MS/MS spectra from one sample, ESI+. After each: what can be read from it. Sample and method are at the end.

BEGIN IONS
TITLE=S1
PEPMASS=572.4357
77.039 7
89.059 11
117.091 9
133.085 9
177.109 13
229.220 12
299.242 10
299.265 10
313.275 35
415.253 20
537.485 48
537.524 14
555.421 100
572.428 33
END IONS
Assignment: Ion formula probably C28H62NO10+. This spectrum alone may not be enough to confirm it. Some main peaks are unassigned, so the spectrum may be mixed. Retention 11.6 min.

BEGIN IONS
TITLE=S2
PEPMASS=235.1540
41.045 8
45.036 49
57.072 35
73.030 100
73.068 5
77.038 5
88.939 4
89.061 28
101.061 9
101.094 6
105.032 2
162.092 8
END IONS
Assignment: Low-mass fragments fit 101.061 C5H9O2+, 89.061 C4H9O2+. Formula: undetermined. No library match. Retention 11.6 min.

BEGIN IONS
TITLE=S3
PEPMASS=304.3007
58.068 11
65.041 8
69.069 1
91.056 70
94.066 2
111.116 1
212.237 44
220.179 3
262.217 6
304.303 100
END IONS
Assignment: Ion formula probably C21H38N+. This spectrum alone may not be enough to confirm it. Retention 11.6 min.

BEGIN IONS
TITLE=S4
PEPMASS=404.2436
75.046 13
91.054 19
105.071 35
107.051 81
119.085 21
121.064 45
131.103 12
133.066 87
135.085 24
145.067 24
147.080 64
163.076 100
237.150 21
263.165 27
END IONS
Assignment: Low-mass fragments fit 119.085 C9H11+, 91.054 C7H7+. Formula: undetermined. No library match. Retention 11.6 min.

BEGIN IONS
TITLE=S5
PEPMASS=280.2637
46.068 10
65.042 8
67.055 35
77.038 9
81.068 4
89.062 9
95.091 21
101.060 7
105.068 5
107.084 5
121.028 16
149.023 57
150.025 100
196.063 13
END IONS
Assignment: Ion formula probably C18H34NO+. Some main peaks are unassigned, so the spectrum may be mixed. Retention 11.6 min.

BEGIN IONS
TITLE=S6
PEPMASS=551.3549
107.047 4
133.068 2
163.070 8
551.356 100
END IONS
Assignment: Ion formula probably C29H52NaO8+. This ion alone may not settle the call. Retention 11.6 min.

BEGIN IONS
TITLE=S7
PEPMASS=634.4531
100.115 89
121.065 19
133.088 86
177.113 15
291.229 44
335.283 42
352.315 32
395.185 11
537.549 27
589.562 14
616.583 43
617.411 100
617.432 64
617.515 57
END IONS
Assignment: Assigned ions: 177.113 C8H17O4+, 121.065 C8H9O+. Composition C33H64NO10+; not identified further. Retention 11.6 min.

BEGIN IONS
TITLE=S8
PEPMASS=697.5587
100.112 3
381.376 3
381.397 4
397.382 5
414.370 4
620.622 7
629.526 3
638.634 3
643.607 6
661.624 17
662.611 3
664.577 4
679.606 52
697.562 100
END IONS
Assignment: Likely inorganic or metal-containing ion. Confidence 0.80. Retention 11.7 min.

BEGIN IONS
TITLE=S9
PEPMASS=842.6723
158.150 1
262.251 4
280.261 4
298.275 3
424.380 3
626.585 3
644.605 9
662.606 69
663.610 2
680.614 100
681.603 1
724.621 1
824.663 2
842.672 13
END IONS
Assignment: Neutral losses: C6H12O6 to 662.606. A weak lead: HexCer 42:2;O4, C48H91NO10, [M+H]+. Confidence 0.54. Retention 11.7 min.

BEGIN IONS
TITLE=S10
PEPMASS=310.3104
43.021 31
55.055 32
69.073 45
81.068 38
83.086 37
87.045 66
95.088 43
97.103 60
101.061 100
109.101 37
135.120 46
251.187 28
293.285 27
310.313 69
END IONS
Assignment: Neutral losses: NH3 to 293.285. Fragments: 293.285 C20H37O+, 109.101 C8H13+, 83.086 C6H11+, 55.055 C4H7+. Composition C20H40NO+; not identified further. Some main peaks are unassigned, so the spectrum may be mixed. Retention 11.8 min.

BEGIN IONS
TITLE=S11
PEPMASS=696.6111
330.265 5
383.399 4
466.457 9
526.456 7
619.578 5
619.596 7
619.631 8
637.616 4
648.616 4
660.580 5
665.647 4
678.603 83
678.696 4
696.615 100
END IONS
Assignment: Neutral losses: H2O to 678.603. Peaks explained: 678.603 C42H80NO5+, 637.616 C41H81O4+, 330.265 C18H36NO4+. Ion formula probably C42H82NO6+. Confidence 0.88. Retention 11.8 min.

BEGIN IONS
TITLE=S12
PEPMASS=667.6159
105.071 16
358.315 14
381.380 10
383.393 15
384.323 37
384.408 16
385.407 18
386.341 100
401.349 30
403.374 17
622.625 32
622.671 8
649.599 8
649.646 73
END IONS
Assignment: Ion formula probably C44H79N2O2+. This ion alone may not settle the call. Retention 11.8 min.

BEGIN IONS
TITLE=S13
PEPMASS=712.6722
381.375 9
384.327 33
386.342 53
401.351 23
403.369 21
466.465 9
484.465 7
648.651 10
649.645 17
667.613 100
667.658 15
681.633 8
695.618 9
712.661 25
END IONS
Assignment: Neutral losses: C2H7N to 667.613. Candidate ion formulas, none certain: C44H91NO3P+ (score 0.13, explains 67%). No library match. Retention 11.8 min.

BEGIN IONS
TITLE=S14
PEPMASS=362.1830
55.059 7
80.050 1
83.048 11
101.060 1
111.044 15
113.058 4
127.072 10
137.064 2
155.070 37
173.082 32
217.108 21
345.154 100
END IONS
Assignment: [M+NH4]+ of C16H24O8; best candidate, uncertain: 1,4,11,14-tetraoxacycloicosane-5,10,15,20-tetrone, O=C1CCCCC(=O)OCCOC(=O)CCCCC(=O)OCCO1. Class: Carboxylic acids and derivatives. Confidence 0.54. Retention 11.8 min.
Ranked candidates for C16H24O8 [M+NH4]+: 1,4,11,14-tetraoxacycloicosane-5,10,15,20-tetrone, O=C1CCCCC(=O)OCCOC(=O)CCCCC(=O)OCCO1: 0.54; 1,6,11,16-tetraoxacycloicosane-2,5,12,15-tetrone, O=C1CCC(=O)OCCCCOC(=O)CCC(=O)OCCCCO1: 0.03; something else: 0.43

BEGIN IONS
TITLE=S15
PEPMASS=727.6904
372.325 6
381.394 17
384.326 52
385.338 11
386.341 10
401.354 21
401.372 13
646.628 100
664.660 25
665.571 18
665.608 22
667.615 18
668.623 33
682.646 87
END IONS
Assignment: Candidate ion formulas, none certain: C44H91N2O5+ (score 0.29, explains 70%). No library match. Retention 11.9 min.

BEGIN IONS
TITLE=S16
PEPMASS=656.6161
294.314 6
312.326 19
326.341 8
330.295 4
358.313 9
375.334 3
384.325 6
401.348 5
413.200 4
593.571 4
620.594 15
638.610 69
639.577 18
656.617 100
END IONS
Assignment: Neutral losses: 2 H2O to 620.594. Ion formula probably C40H82NO5+. This scan alone may not settle the call. Confidence 0.81. Retention 11.9 min.

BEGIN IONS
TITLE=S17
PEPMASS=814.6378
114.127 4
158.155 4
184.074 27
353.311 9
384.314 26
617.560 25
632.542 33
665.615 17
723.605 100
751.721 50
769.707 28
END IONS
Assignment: A weak lead: PC 38:2, C46H88NO8P, [M+H]+. This scan alone may not settle the call. Confidence 0.67. Retention 11.9 min.

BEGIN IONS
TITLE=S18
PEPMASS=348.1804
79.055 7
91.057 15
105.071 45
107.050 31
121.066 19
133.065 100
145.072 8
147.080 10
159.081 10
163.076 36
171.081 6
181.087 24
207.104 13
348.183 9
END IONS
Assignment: Peaks explained: 163.076 C10H11O2+, 133.065 C9H9O+, 105.071 C8H9+. Ion C19H26NO5+, likely [M+NH4]+ of C19H22O5; structure open. Confidence 0.74. Retention 11.9 min.
Ranked candidates for C19H22O5 [M+NH4]+: OCC(O)COc1ccc(Cc2ccc(OCC3CO3)cc2)cc1: 0.18; OCC(O)COc1ccccc1Cc1ccccc1OCC1CO1: 0.06; OCC(O)COc1ccccc1Cc1ccc(OCC2CO2)cc1: 0.05; something else: 0.71

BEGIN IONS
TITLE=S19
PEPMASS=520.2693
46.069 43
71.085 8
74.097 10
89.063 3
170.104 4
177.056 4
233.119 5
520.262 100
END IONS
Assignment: Low-mass fragments fit 74.097 C4H12N+, 71.085 C5H11+. Formula: undetermined. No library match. Retention 12.0 min.

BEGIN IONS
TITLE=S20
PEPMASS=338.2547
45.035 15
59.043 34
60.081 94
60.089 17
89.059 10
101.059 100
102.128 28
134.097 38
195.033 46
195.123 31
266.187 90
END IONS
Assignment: Low-mass fragments fit 134.097 C9H12N+, 102.128 C6H16N+, 60.081 C3H10N+. Candidate ion formulas, none certain: C16H36NO6+ (score 0.58, explains 71%). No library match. Retention 12.0 min.

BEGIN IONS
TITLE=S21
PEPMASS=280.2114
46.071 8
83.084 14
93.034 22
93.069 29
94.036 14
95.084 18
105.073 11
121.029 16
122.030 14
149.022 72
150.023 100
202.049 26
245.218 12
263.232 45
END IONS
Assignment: Formula: undetermined. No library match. Retention 12.0 min.

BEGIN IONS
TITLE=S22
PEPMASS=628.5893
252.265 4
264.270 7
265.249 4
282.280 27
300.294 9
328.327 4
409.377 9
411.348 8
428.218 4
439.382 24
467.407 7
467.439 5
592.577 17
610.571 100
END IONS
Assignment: Assigned ions: 282.280 C18H36NO+, 264.270 C18H34N+. Composition C38H78NO5+; not identified further. Retention 12.0 min.

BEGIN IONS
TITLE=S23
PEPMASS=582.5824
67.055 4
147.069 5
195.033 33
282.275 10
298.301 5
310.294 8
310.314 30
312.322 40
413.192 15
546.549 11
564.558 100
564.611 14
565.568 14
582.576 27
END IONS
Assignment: Ion formula probably C37H76NO3+. Some main peaks are unassigned, so the spectrum may be mixed. Retention 12.1 min.

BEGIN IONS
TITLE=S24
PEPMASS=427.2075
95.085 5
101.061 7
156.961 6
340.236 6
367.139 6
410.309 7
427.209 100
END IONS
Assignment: Ion formula probably C23H32NaO6+. This ion alone may not settle the call. Retention 12.1 min.

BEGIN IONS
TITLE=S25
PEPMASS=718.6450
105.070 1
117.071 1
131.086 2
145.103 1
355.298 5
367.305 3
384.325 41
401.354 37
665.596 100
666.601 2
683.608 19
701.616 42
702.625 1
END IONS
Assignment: Neutral losses: NH3 to 701.616, H2O + NH3 to 683.608. Ion C44H84N3O4+, likely [M+NH4]+ of C44H80N2O4; structure open. Confidence 0.72. Retention 12.1 min.
Ranked candidates for C44H80N2O4 [M+NH4]+: CCCCCCC(O)CCCCCCCCCCC(=O)NCc1cccc(CNC(=O)CCCCCCCCCCC(O)CCCCCC)c1: 0.30; CCCCCCC(O)CCCCCCCCCCC(=O)NCc1ccc(CNC(=O)CCCCCCCCCCC(O)CCCCCC)cc1: 0.08; something else: 0.62

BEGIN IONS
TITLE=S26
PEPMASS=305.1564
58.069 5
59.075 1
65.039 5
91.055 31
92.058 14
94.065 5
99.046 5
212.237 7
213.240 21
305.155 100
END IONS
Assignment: Low-mass fragments fit 94.065 C6H8N+, 91.055 C7H7+, 65.039 C5H5+. Formula: undetermined. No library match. Retention 12.1 min.

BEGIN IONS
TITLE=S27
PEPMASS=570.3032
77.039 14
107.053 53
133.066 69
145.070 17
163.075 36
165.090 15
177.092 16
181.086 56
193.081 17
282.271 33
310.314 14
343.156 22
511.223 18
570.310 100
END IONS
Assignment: Low-mass fragments fit 77.039 C6H5+. Formula: undetermined. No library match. Retention 12.1 min.

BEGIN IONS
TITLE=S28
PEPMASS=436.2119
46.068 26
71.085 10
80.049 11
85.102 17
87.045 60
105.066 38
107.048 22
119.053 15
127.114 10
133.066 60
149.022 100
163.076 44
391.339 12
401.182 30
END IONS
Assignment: Low-mass fragments fit 87.045 C4H7O2+, 85.102 C6H13+, 80.049 C5H6N+. Formula: undetermined. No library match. Retention 12.1 min.

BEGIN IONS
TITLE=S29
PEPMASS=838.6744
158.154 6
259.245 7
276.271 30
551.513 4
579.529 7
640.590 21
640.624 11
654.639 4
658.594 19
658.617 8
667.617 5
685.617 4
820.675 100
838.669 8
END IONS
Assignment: Composition C49H92NO9+; not identified further. This scan alone may not settle the call. Retention 12.2 min.

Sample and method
MS platform: TripleTOF 5600
Sample: method: positive mode, TripleTOF 5600; run type: pooled QC
Data set: Nitrogen deposition soil samples
Tags: untargeted soil metabolomics
